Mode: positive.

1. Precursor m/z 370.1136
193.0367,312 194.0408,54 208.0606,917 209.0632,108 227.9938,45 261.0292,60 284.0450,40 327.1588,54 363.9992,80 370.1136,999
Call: Ion formula probably C16H20NO9+. A better scan would help confirm this. Retention time: 72 s.
Fragment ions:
- 370.1136 = C16H20NO9+ (precursor)
- 208.0606 = C10H10NO4+ loss of C6H10O5
- 193.0367 = C9H7NO4+•

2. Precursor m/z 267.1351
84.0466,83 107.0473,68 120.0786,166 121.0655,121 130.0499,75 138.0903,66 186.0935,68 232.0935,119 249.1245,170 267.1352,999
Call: Composition C13H19N2O4+; not identified further. A better scan would help confirm this. Retention time: 73 s.

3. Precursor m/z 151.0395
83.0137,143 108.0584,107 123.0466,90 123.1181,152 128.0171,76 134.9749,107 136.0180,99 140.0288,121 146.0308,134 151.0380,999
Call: Ion formula probably C8H7O3+. Retention time: 74 s.

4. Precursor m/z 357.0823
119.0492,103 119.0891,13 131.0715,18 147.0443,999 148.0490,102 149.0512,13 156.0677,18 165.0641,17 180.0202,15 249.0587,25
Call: Ion C15H17O10+, likely [M+H]+ of C15H16O10; structure open. Another ion of the same compound would help confirm this. Retention time: 75 s.
Fragment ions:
- 147.0443 = C9H7O2+
- 119.0492 = C8H7O+

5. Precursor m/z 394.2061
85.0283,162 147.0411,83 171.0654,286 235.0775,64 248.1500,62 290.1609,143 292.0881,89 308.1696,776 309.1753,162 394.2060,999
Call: Low-mass fragments fit 85.0283 C4H5O2+. Retention time: 75 s.

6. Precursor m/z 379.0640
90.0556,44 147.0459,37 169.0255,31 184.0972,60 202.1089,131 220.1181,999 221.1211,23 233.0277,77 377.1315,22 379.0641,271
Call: Ion formula probably C15H16NaO10+. A better scan would help confirm this. Much of the strong signal is not assigned to this ion. Retention time: 75 s.

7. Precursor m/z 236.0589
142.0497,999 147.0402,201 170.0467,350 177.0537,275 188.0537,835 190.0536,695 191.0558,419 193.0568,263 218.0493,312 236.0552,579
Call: Neutral losses: H2O to 218.0493, CH2O2 to 190.0536. Low-mass fragments fit 142.0497 C6H8NO3+. Retention time: 76 s.

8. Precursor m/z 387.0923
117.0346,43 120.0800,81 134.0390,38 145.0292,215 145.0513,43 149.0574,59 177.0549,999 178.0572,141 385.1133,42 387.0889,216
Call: Ion C16H19O11+, likely [M+H]+ of C16H18O11; structure open. A better scan would help confirm this. Retention time: 82 s.
Ranked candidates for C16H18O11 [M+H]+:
- O-Feruloylgalactaric acid, COc1cc(C=CC(=O)OC(C(=O)O)C(O)C(O)C(O)C(=O)O)ccc1O, p=0.26
- none of these, p=0.74
Fragment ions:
- 387.0889 = C16H19O11+ (precursor)
- 177.0549 = C10H9O3+
- 145.0292 = C9H5O2+
- 117.0346 = C8H5O+

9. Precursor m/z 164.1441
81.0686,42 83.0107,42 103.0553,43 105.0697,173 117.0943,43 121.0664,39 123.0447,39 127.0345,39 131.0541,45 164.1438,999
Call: Ion formula probably C11H18N+. A better scan would help confirm this. Retention time: 82 s.

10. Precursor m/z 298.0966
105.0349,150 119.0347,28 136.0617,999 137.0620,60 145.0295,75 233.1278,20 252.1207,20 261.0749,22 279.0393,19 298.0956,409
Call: Likely 5'-methylthioadenosine, CSCC1OC(n2cnc3c(N)ncnc32)C(O)C1O (C11H15N5O3S, [M+H]+). Retention time: 83 s.
Ranked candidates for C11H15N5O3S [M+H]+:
- 5'-methylthioadenosine, CSCC1OC(n2cnc3c(N)ncnc32)C(O)C1O, p=0.75
- none of these, p=0.25
Fragment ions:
- 298.0956 = C11H16N5O3S+ (precursor)
- 136.0617 = C5H6N5+ protonated adenine

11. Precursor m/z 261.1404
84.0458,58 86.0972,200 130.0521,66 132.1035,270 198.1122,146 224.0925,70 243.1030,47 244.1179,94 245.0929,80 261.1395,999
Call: Low-mass fragments fit 86.0972 C5H12N+. Retention time: 83 s.

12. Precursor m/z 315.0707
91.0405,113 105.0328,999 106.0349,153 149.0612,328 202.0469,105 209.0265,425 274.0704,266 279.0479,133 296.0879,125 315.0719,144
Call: Ion formula probably C13H15O9+. A better scan would help confirm this. Retention time: 83 s.

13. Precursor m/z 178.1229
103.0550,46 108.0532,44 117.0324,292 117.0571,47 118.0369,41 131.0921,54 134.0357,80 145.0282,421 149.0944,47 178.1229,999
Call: Ion C11H16NO+, likely [M+H]+ of C11H15NO; structure open. Retention time: 83 s.

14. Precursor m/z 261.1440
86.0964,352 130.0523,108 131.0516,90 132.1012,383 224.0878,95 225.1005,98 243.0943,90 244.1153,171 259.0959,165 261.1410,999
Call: Neutral losses: C5H7NO3 to 132.1012. Low-mass fragments fit 86.0964 C5H12N+. Retention time: 84 s.

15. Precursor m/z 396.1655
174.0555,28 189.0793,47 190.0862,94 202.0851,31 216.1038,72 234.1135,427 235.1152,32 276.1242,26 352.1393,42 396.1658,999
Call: Ion C19H26NO8+, likely [M+H]+ of C19H25NO8; structure open. Retention time: 87 s.
Fragment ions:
- 396.1658 = C19H26NO8+ (precursor)
- 352.1393 = C17H22NO7+ loss of C2H4O
- 276.1242 = C15H18NO4+ loss of C4H8O4
- 234.1135 = C13H16NO3+ loss of C6H10O5
- 190.0862 = C11H12NO2+
- 189.0793 = C11H11NO2+•
- 174.0555 = C10H8NO2+

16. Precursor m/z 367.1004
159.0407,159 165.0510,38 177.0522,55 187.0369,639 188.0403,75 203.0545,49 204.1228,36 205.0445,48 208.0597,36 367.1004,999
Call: Ion C15H20NaO9+, likely [M+Na]+ of C15H20O9; structure open. Retention time: 88 s.
Fragment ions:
- 367.1004 = C15H20NaO9+ (precursor)
- 203.0545 = C8H11O6+ loss of C7H9NaO3
- 187.0369 = C9H8NaO3+ loss of C6H12O6
- 177.0522 = C8H10NaO3+ loss of C7H10O6

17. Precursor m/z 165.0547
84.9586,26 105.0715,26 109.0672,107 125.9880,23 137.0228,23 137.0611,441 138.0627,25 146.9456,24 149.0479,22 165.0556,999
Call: Composition C9H9O3+; not identified further. A better scan would help confirm this. Retention time: 89 s.

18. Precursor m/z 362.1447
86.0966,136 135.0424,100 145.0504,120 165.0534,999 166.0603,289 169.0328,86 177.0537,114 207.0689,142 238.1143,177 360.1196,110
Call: Ion formula probably C15H24NO9+. Another ion of the same compound would help confirm this. Retention time: 89 s.

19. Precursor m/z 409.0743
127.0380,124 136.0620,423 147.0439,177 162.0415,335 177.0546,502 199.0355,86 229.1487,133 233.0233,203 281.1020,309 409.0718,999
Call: Low-mass fragments fit 136.0620 C5H6N5+. Retention time: 90 s.

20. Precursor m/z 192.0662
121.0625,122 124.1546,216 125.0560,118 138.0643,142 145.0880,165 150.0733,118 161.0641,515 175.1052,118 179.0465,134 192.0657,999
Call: Composition C10H10NO3+; not identified further. A better scan would help confirm this. Much of the strong signal is not assigned to this ion. Retention time: 90 s.

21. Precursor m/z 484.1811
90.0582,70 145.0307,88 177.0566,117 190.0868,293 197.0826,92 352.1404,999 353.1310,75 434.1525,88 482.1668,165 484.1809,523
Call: Neutral losses: C5H8O4 to 352.1404. Retention time: 91 s.

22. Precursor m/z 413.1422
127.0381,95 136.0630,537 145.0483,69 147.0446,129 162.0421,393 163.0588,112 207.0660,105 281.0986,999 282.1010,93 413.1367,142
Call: Likely N6-Threonylcarbamoyladenosine, CC(O)C(NC(=O)Nc1ncnc2c1ncn2C1OC(CO)C(O)C1O)C(=O)O (C15H20N6O8, [M+H]+). Retention time: 91 s.
Ranked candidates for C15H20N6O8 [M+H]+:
- N6-Threonylcarbamoyladenosine, CC(O)C(NC(=O)Nc1ncnc2c1ncn2C1OC(CO)C(O)C1O)C(=O)O, p=0.75
- CC(O)C(NC(=O)Nc1ncnc2nc[nH]c12)C(=O)OC1OC(CO)C(O)C1O, p=0.03
- CC(O)C(NC(=O)Nc1ncnc2c1ncn2C1(CO)OCC(O)C1O)C(=O)O, p=0.03
- none of these, p=0.19
Fragment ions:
- 162.0421 = C6H4N5O+
- 147.0446 = C9H7O2+

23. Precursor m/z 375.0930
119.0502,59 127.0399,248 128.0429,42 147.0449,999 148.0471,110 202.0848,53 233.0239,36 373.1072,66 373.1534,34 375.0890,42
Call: Ion formula probably C15H19O11+. A better scan would help confirm this. Retention time: 92 s.
Fragment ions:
- 375.0890 = C15H19O11+ (precursor)
- 147.0449 = C9H7O2+
- 127.0399 = C6H7O3+
- 119.0502 = C8H7O+

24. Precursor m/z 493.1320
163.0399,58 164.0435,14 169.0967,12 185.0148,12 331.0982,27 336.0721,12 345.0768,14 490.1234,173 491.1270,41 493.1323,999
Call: Composition C21H26NaO12+; not identified further. Retention time: 96 s.

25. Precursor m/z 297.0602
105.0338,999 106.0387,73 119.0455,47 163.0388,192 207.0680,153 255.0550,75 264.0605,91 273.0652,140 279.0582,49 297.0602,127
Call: Ion formula probably C13H13O8+. Retention time: 97 s.
Fragment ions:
- 297.0602 = C13H13O8+ (precursor)
- 163.0388 = C9H7O3+ loss of C4H6O5
- 105.0338 = C7H5O+ loss of C6H8O7

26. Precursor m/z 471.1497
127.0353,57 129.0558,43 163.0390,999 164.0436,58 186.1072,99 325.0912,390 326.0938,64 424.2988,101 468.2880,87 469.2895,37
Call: Ion C21H27O12+, likely [M+H]+ of C21H26O12; structure open. A better scan would help confirm this. Retention time: 98 s.
Fragment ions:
- 325.0912 = C15H17O8+ loss of C6H10O4
- 163.0390 = C9H7O3+
- 129.0558 = C6H9O3+

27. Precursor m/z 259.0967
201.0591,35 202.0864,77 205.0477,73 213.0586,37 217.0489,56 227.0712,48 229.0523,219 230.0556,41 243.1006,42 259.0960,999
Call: Ion formula probably C15H15O4+. Retention time: 99 s.

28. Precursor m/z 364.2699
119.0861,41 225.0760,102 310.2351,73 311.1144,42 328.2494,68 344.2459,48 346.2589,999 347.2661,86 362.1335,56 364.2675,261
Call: Ion formula probably C18H38NO6+. Retention time: 100 s.
Ranked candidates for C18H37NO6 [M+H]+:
- N-dodecyl-2,3,4,5,6-pentahydroxyhexanamide, CCCCCCCCCCCCNC(=O)C(O)C(O)C(O)C(O)CO, p=0.16
- OCCCC(O)CCCCCCCCC(O)C1NC(CO)C(O)C1O, p=0.04
- none of these, p=0.80
Fragment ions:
- 364.2675 = C18H38NO6+ (precursor)
- 346.2589 = C18H36NO5+ loss of H2O
- 328.2494 = C18H34NO4+ loss of 2 H2O
- 119.0861 = C9H11+

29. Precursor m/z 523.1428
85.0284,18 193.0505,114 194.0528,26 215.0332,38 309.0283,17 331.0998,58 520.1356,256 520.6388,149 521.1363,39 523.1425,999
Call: Composition C22H28NaO13+; not identified further. Retention time: 102 s.

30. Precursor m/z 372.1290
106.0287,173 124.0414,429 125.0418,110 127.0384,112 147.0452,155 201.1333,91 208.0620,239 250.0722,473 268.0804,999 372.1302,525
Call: Ion C16H22NO9+, likely [M+H]+ of C16H21NO9; structure open. A better scan would help confirm this. Retention time: 103 s.
Fragment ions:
- 372.1302 = C16H22NO9+ (precursor)
- 250.0722 = C12H12NO5+ loss of C4H10O4
- 147.0452 = C9H7O2+
- 127.0384 = C6H7O3+
- 106.0287 = C6H4NO+

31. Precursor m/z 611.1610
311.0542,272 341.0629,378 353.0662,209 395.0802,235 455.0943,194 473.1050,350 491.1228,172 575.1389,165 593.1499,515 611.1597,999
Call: Composition C27H31O16+; not identified further. Retention time: 105 s.

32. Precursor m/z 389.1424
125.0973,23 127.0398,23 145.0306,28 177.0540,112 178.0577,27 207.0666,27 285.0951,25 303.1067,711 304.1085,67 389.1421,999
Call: Ion formula probably C15H26NaO10+. Another ion of the same compound would help confirm this. Retention time: 105 s.

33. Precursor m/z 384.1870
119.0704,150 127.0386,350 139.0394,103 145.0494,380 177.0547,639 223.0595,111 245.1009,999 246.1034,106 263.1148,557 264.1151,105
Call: Composition C15H30NO10+; not identified further. Likely class: Saccharolipids. Retention time: 106 s.
Fragment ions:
- 263.1148 = C14H17NO4+•
- 177.0547 = C10H9O3+
- 145.0494 = C6H9O4+
- 139.0394 = C7H7O3+
- 127.0386 = C6H7O3+
- 119.0704 = C5H11O3+

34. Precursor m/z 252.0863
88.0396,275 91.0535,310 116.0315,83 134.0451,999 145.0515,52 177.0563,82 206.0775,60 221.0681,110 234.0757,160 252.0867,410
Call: [M+H]+ of C12H13NO5; probably Phenylacetylaspartic acid, O=C(O)CC(NC(=O)Cc1ccccc1)C(=O)O or a near isomer. A better scan would help confirm this. Retention time: 106 s.
Ranked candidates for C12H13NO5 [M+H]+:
- Phenylacetylaspartic acid, O=C(O)CC(NC(=O)Cc1ccccc1)C(=O)O, p=0.42
- none of these, p=0.58
Fragment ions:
- 252.0867 = C12H14NO5+ (precursor)
- 234.0757 = C12H12NO4+ loss of H2O
- 221.0681 = C11H11NO4+•
- 134.0451 = C4H8NO4+ loss of C8H6O
- 91.0535 = C7H7+ loss of C5H7NO5
- 88.0396 = C3H6NO2+ loss of C9H8O3

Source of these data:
Species: Citrus sinensis
Acquired on: maXis 4G
Preparation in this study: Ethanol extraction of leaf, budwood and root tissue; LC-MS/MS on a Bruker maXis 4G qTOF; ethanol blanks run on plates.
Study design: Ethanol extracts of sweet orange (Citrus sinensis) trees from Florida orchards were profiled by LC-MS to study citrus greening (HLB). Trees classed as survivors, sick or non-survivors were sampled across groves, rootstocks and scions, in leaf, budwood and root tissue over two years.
Setting: orchard grove
Strain: Valencia scion
Disease rating: 3
Extract: ethanol
Genotype: rootstock Swingle
Material: Leaf
Dataset: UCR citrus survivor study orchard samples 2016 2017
